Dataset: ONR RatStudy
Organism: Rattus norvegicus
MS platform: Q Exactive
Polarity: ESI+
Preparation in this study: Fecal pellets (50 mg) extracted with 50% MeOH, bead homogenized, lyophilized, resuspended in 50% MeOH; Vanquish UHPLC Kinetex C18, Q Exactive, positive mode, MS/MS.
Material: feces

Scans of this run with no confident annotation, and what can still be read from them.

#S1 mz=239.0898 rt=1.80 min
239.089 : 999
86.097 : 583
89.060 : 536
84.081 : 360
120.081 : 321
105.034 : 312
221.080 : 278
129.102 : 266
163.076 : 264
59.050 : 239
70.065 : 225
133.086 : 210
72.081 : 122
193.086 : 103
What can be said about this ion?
Losses from the precursor: H2O to 221.080. Small ions: 120.081 C8H10N+, 89.060 C4H9O2+, 86.097 C5H12N+, 84.081 C5H10N+, 72.081 C4H10N+, 70.065 C4H8N+, 59.050 C3H7O+. Often a marker: 120.081 (phenylalanine immonium), 89.060 (polyethylene glycol unit), 86.097 (leucine or isoleucine immonium); isomers are possible. No formula scored well. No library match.

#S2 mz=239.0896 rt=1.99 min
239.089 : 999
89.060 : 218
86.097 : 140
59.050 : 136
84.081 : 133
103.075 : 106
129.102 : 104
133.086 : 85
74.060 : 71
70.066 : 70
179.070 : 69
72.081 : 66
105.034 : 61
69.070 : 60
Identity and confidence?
Small ions: 89.060 C4H9O2+, 86.097 C5H12N+, 84.081 C5H10N+, 74.060 C3H8NO+, 72.081 C4H10N+, 70.066 C4H8N+, 69.070 C5H9+, 59.050 C3H7O+. Often a marker: 89.060 (polyethylene glycol unit), 86.097 (leucine or isoleucine immonium), 84.081 (lysine or pipecolate immonium); isomers are possible. No formula scored well. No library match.

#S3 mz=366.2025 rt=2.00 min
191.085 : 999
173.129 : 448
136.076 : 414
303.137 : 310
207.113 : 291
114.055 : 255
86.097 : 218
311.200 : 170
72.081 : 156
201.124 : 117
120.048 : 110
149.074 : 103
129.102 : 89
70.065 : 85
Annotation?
Tentatively Ala-Ile-Tyr, CCC(C)C(NC(=O)C(C)N)C(=O)NC(Cc1ccc(O)cc1)C(=O)O or a related isomer (C18H27N3O5, [M+H]+). This scan alone may not settle the call. Estimated probability 0.51.
Ranked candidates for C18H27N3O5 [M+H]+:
Ile-Ala-Tyr, CCC(C)C(N)C(=O)NC(C)C(=O)NC(Cc1ccc(O)cc1)C(=O)O, p=0.14
Ala-Ile-Tyr, CCC(C)C(NC(=O)C(C)N)C(=O)NC(Cc1ccc(O)cc1)C(=O)O, p=0.08
Leu-Ala-Tyr, CC(C)CC(N)C(=O)NC(C)C(=O)NC(Cc1ccc(O)cc1)C(=O)O, p=0.05
something else, p=0.73
Assigned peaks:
m/z 70.065 C4H8N+
m/z 72.081 C4H10N+
m/z 86.097 C5H12N+
m/z 114.055 C5H8NO2+
m/z 129.102 C6H13N2O+
m/z 136.076 C8H10NO+
m/z 173.129 C8H17N2O2+
m/z 191.085 C15H11+
m/z 201.124 C9H17N2O3+
m/z 207.113 C11H15N2O2+

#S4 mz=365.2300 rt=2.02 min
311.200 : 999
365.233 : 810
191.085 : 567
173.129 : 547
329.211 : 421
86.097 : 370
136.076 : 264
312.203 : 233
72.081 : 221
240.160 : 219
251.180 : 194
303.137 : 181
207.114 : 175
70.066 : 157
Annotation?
Losses from the precursor: 3 H2O to 311.200. Small ions: 86.097 C5H12N+, 72.081 C4H10N+, 70.066 C4H8N+. Often a marker: 86.097 (leucine or isoleucine immonium), 70.066 (proline immonium); isomers are possible. No formula scored well. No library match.

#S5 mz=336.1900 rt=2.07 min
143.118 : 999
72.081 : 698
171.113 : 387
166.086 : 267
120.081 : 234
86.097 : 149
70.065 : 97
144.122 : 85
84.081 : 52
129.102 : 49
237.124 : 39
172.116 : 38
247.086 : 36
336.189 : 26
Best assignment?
Tentatively Ala-Val-Phe, CC(N)C(=O)NC(C(=O)NC(Cc1ccccc1)C(=O)O)C(C)C or a related isomer (C17H25N3O4, [M+H]+). Estimated probability 0.53.
Ranked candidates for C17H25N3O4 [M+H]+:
Ala-Val-Phe, CC(N)C(=O)NC(C(=O)NC(Cc1ccccc1)C(=O)O)C(C)C, p=0.25
Val-Ala-Phe, CC(NC(=O)C(N)C(C)C)C(=O)NC(Cc1ccccc1)C(=O)O, p=0.07
something else, p=0.68
Assigned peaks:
m/z 70.065 C4H8N+
m/z 72.081 C4H10N+
m/z 84.081 C5H10N+
m/z 86.097 C5H12N+
m/z 120.081 C8H10N+
m/z 129.102 C6H13N2O+
m/z 143.118 C7H15N2O+
m/z 166.086 C9H12NO2+
m/z 171.113 C8H15N2O2+
m/z 336.189 C17H26N3O4+ precursor

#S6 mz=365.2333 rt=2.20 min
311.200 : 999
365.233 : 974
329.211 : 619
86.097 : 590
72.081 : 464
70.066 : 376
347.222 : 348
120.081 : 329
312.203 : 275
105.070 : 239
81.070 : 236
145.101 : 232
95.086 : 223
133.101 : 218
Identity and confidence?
Losses from the precursor: H2O to 347.222, 2 H2O to 329.211, 3 H2O to 311.200. Small ions: 145.101 C11H13+, 133.101 C10H13+, 120.081 C8H10N+, 105.070 C8H9+, 95.086 C7H11+, 86.097 C5H12N+, 81.070 C6H9+, 72.081 C4H10N+, 70.066 C4H8N+. Often a marker: 120.081 (phenylalanine immonium), 86.097 (leucine or isoleucine immonium), 70.066 (proline immonium); isomers are possible. No formula scored well. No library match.

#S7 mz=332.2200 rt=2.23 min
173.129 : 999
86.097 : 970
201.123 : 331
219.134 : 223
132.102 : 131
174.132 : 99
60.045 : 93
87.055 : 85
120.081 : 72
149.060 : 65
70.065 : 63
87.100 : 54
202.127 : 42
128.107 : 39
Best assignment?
Tentatively Leu-Ser-Ile, CCC(C)C(NC(=O)C(CO)NC(=O)C(N)CC(C)C)C(=O)O or a related isomer (C15H29N3O5, [M+H]+). Estimated probability 0.51.
Ranked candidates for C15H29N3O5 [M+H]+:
Ile-Ser-Ile, CCC(C)C(N)C(=O)NC(CO)C(=O)NC(C(=O)O)C(C)CC, p=0.11
Leu-Ser-Leu, CC(C)CC(N)C(=O)NC(CO)C(=O)NC(CC(C)C)C(=O)O, p=0.06
Ile-Ser-Leu, CCC(C)C(N)C(=O)NC(CO)C(=O)NC(CC(C)C)C(=O)O, p=0.04
Leu-Ser-Ile, CCC(C)C(NC(=O)C(CO)NC(=O)C(N)CC(C)C)C(=O)O, p=0.04
something else, p=0.75
Assigned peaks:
m/z 60.045 C2H6NO+
m/z 70.065 C4H8N+
m/z 86.097 C5H12N+
m/z 87.055 C3H7N2O+
m/z 120.081 C8H10N+
m/z 132.102 C6H14NO2+
m/z 149.060 C9H9O2+
m/z 173.129 C8H17N2O2+
m/z 201.123 C9H17N2O3+
m/z 219.134 C9H19N2O4+

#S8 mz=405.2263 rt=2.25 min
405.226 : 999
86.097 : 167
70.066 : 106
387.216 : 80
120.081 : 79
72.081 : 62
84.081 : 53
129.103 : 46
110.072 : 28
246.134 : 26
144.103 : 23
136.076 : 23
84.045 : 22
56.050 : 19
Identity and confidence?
Tentative composition C18H33N2O8+. This scan alone may not settle the call. Estimated probability 0.68.
Assigned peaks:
m/z 56.050 C3H6N+
m/z 70.066 C4H8N+
m/z 72.081 C4H10N+
m/z 84.045 C4H6NO+
m/z 84.081 C5H10N+
m/z 86.097 C5H12N+
m/z 120.081 C8H10N+
m/z 129.103 C6H13N2O+
m/z 136.076 C8H10NO+
m/z 144.103 C7H14NO2+
m/z 246.134 C11H20NO5+
m/z 405.226 C18H33N2O8+ precursor

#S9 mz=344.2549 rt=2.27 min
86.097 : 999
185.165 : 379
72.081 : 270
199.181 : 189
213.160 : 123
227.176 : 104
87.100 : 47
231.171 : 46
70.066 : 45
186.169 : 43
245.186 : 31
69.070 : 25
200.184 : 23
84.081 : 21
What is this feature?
Tentatively Val-Leu-Ile, CCC(C)C(NC(=O)C(CC(C)C)NC(=O)C(N)C(C)C)C(=O)O or a related isomer (C17H33N3O4, [M+H]+). Estimated probability 0.51.
Assigned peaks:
m/z 70.066 C4H8N+
m/z 72.081 C4H10N+
m/z 86.097 C5H12N+
m/z 185.165 C10H21N2O+
m/z 199.181 C11H23N2O+
m/z 213.160 C11H21N2O2+
m/z 227.176 C12H23N2O2+
m/z 231.171 C11H23N2O3+

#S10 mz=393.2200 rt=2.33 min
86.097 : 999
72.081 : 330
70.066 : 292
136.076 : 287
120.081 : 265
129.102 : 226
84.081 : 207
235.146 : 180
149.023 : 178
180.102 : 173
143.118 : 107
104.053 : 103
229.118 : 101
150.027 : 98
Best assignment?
Small ions: 120.081 C8H10N+, 86.097 C5H12N+, 84.081 C5H10N+, 72.081 C4H10N+, 70.066 C4H8N+. Often a marker: 120.081 (phenylalanine immonium), 86.097 (leucine or isoleucine immonium), 84.081 (lysine or pipecolate immonium); isomers are possible. Ranked ion formulas (unconfirmed): C21H33N2O3S+ 0.22. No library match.

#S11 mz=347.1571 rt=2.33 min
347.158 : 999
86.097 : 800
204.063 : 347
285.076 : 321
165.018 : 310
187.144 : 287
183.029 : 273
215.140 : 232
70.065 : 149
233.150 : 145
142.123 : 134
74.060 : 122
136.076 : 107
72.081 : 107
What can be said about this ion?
Small ions: 86.097 C5H12N+, 74.060 C3H8NO+, 72.081 C4H10N+, 70.065 C4H8N+. Often a marker: 86.097 (leucine or isoleucine immonium), 70.065 (proline immonium); isomers are possible. No formula scored well. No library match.

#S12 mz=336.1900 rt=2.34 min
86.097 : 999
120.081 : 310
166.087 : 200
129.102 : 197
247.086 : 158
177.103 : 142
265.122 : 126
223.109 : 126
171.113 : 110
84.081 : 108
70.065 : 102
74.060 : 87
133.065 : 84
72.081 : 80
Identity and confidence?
Tentatively Ile-Gly-Phe, CCC(C)C(N)C(=O)NCC(=O)NC(Cc1ccccc1)C(=O)O or a related isomer (C17H25N3O4, [M+H]+). Estimated probability 0.56.
Ranked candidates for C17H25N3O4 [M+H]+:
Ile-Gly-Phe, CCC(C)C(N)C(=O)NCC(=O)NC(Cc1ccccc1)C(=O)O, p=0.56
Leu-Gly-Phe, CC(C)CC(N)C(=O)NCC(=O)NC(Cc1ccccc1)C(=O)O, p=0.15
something else, p=0.29
Assigned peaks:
m/z 70.065 C4H8N+
m/z 72.081 C4H10N+
m/z 74.060 C3H8NO+
m/z 84.081 C5H10N+
m/z 86.097 C5H12N+
m/z 120.081 C8H10N+
m/z 129.102 C6H13N2O+
m/z 133.065 C9H9O+
m/z 166.087 C9H12NO2+
m/z 171.113 C8H15N2O2+
m/z 177.103 C10H13N2O+
m/z 223.109 C11H15N2O3+

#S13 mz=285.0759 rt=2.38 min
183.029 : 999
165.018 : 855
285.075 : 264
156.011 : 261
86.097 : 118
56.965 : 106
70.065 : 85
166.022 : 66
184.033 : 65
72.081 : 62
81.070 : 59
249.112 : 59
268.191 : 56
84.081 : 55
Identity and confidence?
Small ions: 86.097 C5H12N+, 84.081 C5H10N+, 81.070 C6H9+, 72.081 C4H10N+, 70.065 C4H8N+. No formula scored well. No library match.

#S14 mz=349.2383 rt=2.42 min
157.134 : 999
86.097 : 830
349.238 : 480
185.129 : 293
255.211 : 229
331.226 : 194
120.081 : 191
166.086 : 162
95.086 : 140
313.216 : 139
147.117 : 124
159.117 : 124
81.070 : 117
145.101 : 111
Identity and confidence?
Losses from the precursor: H2O to 331.226, 2 H2O to 313.216. Small ions: 159.117 C12H15+, 147.117 C11H15+, 145.101 C11H13+, 120.081 C8H10N+, 95.086 C7H11+, 86.097 C5H12N+, 81.070 C6H9+. Often a marker: 120.081 (phenylalanine immonium), 86.097 (leucine or isoleucine immonium); isomers are possible. No formula scored well. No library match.

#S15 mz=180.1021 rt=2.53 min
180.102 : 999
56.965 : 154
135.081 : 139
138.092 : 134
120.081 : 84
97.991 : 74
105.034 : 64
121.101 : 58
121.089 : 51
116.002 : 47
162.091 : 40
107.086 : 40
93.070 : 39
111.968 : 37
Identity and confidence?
Composition C10H14NO2+; not identified further. Possibly formed in the source. Estimated probability 0.99.
Assigned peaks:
m/z 93.070 C7H9+ loss of C3H5NO2
m/z 105.034 C7H5O+ loss of C3H9NO
m/z 107.086 C8H11+ loss of C2H3NO2
m/z 120.081 C8H10N+ loss of C2H4O2
m/z 135.081 C9H11O+ loss of CH3NO
m/z 138.092 C8H12NO+ loss of C2H2O
m/z 162.091 C10H12NO+ loss of H2O
m/z 180.102 C10H14NO2+ precursor

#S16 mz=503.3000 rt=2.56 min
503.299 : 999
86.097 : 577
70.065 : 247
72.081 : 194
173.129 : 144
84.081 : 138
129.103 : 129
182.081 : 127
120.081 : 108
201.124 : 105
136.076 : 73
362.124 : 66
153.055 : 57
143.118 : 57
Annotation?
Small ions: 153.055 C8H9O3+, 120.081 C8H10N+, 86.097 C5H12N+, 84.081 C5H10N+, 72.081 C4H10N+, 70.065 C4H8N+. Often a marker: 120.081 (phenylalanine immonium), 86.097 (leucine or isoleucine immonium), 84.081 (lysine or pipecolate immonium); isomers are possible. No formula scored well. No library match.

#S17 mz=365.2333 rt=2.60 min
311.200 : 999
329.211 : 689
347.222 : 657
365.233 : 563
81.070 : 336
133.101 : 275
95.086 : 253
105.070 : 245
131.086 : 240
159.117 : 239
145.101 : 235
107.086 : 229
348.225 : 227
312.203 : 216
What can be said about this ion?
Losses from the precursor: H2O to 347.222, 2 H2O to 329.211, 3 H2O to 311.200. Small ions: 159.117 C12H15+, 145.101 C11H13+, 133.101 C10H13+, 131.086 C10H11+, 107.086 C8H11+, 105.070 C8H9+, 95.086 C7H11+, 81.070 C6H9+. No formula scored well. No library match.

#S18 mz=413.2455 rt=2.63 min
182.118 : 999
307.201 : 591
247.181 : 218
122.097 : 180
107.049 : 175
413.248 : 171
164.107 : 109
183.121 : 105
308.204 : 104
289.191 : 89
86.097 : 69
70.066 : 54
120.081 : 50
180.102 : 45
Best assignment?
Tentative composition C24H33N2O4+. Estimated probability 0.79.
Assigned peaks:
m/z 70.066 C4H8N+
m/z 86.097 C5H12N+
m/z 107.049 C7H7O+
m/z 120.081 C8H10N+
m/z 122.097 C8H12N+
m/z 164.107 C10H14NO+
m/z 180.102 C10H14NO2+
m/z 182.118 C10H16NO2+
m/z 247.181 C15H23N2O+
m/z 289.191 C17H25N2O2+
m/z 307.201 C17H27N2O3+
m/z 413.248 C24H33N2O4+ precursor

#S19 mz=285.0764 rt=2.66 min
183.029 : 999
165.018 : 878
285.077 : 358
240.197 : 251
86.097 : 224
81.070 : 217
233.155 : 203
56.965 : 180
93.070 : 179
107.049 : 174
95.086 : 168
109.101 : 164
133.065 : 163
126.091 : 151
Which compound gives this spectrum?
Small ions: 86.097 C5H12N+, 81.070 C6H9+. Often a marker: 86.097 (leucine or isoleucine immonium); isomers are possible. No formula scored well. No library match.

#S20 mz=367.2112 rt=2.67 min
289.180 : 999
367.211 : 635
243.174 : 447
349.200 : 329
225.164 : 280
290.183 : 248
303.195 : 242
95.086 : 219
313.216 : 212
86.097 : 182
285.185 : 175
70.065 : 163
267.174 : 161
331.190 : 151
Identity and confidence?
Losses from the precursor: H2O to 349.200, 2 H2O to 331.190, CH2O2 + H2O to 303.195. Small ions: 95.086 C7H11+, 86.097 C5H12N+, 70.065 C4H8N+. Often a marker: 86.097 (leucine or isoleucine immonium), 70.065 (proline immonium); isomers are possible. No formula scored well. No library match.

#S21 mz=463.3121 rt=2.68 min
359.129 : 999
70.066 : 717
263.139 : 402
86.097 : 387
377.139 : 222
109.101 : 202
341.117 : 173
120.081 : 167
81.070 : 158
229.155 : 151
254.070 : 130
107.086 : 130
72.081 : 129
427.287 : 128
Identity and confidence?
Small ions: 120.081 C8H10N+, 109.101 C8H13+, 107.086 C8H11+, 86.097 C5H12N+, 81.070 C6H9+, 72.081 C4H10N+, 70.066 C4H8N+. Often a marker: 120.081 (phenylalanine immonium), 86.097 (leucine or isoleucine immonium), 70.066 (proline immonium); isomers are possible. No formula scored well. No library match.

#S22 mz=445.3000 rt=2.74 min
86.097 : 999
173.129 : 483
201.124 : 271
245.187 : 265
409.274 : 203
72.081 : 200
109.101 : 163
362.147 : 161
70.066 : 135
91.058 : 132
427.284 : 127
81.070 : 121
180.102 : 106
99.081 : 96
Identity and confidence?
Ion C21H41N4O6+, likely [M+H]+ of C21H40N4O6; structure open. This scan alone may not settle the call. Estimated probability 0.84.
Assigned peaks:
m/z 70.066 C4H8N+
m/z 72.081 C4H10N+
m/z 81.070 C6H9+
m/z 86.097 C5H12N+
m/z 99.081 C6H11O+
m/z 109.101 C8H13+
m/z 173.129 C8H17N2O2+
m/z 180.102 C10H14NO2+
m/z 201.124 C9H17N2O3+
m/z 245.187 C12H25N2O3+

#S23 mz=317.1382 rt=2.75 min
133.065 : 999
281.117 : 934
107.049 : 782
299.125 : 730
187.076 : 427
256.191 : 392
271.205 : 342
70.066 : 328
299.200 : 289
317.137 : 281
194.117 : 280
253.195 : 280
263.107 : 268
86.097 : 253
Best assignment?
Losses from the precursor: 2 H2O to 281.117, 3 H2O to 263.107. Small ions: 86.097 C5H12N+, 70.066 C4H8N+. Often a marker: 86.097 (leucine or isoleucine immonium), 70.066 (proline immonium); isomers are possible. No formula scored well. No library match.

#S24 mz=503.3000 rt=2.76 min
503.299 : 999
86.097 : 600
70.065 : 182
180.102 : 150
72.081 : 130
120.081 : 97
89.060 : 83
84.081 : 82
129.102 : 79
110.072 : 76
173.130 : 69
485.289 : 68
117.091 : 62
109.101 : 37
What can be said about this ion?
Losses from the precursor: H2O to 485.289. Small ions: 120.081 C8H10N+, 109.101 C8H13+, 89.060 C4H9O2+, 86.097 C5H12N+, 84.081 C5H10N+, 72.081 C4H10N+, 70.065 C4H8N+. Often a marker: 120.081 (phenylalanine immonium), 86.097 (leucine or isoleucine immonium), 70.065 (proline immonium); isomers are possible. No formula scored well. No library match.

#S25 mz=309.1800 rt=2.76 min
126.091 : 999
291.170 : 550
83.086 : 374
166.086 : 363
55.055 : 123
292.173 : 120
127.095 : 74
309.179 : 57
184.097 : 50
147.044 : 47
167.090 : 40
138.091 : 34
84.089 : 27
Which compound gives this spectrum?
Tentative composition C19H26NaO2+. Another ion of the same compound would help confirm this. Some main peaks are unassigned, so the spectrum may be mixed.

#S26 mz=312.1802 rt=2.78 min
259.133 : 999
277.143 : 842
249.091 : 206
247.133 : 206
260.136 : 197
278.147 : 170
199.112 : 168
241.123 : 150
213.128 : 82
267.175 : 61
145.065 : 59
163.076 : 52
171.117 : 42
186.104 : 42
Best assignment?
Tentative composition C16H26NO5+. Estimated probability 0.54.
Assigned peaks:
m/z 145.065 C10H9O+
m/z 163.076 C10H11O2+
m/z 171.117 C13H15+
m/z 199.112 C14H15O+
m/z 213.128 C15H17O+ loss of CH9NO4
m/z 241.123 C16H17O2+ loss of H9NO3
m/z 247.133 C15H19O3+ loss of CH7NO2
m/z 259.133 C16H19O3+ loss of 2 H2O + NH3
m/z 277.143 C16H21O4+ loss of H2O + NH3

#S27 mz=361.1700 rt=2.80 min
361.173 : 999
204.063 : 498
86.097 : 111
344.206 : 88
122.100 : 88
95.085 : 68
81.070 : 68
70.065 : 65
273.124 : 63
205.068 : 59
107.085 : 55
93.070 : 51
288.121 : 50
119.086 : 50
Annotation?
Small ions: 119.086 C9H11+, 107.085 C8H11+, 95.085 C7H11+, 93.070 C7H9+, 86.097 C5H12N+, 81.070 C6H9+, 70.065 C4H8N+. Often a marker: 86.097 (leucine or isoleucine immonium); isomers are possible. No formula scored well. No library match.

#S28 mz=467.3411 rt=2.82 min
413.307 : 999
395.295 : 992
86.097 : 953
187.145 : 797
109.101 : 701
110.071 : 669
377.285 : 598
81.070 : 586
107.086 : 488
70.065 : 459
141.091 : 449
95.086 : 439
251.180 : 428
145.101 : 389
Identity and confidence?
Small ions: 145.101 C11H13+, 109.101 C8H13+, 107.086 C8H11+, 95.086 C7H11+, 86.097 C5H12N+, 81.070 C6H9+, 70.065 C4H8N+. Often a marker: 86.097 (leucine or isoleucine immonium), 70.065 (proline immonium); isomers are possible. No formula scored well. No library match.

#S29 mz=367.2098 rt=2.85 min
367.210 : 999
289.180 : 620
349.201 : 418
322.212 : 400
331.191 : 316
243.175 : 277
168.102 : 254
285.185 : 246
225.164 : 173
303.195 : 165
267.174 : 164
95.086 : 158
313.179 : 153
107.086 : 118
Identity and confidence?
Ion C20H31O6+, likely [M+H]+ of C20H30O6; structure open. This scan alone may not settle the call. Estimated probability 0.78.
Assigned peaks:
m/z 95.086 C7H11+
m/z 107.086 C8H11+
m/z 225.164 C17H21+
m/z 243.175 C17H23O+
m/z 267.174 C19H23O+
m/z 285.185 C19H25O2+ loss of CH6O4
m/z 289.180 C18H25O3+ loss of C2H6O3
m/z 303.195 C19H27O3+ loss of CH2O2 + H2O
m/z 313.179 C20H25O3+ loss of 3 H2O
m/z 322.212 C19H30O4+•
m/z 331.191 C20H27O4+ loss of 2 H2O
m/z 349.201 C20H29O5+ loss of H2O
m/z 367.210 C20H31O6+ precursor
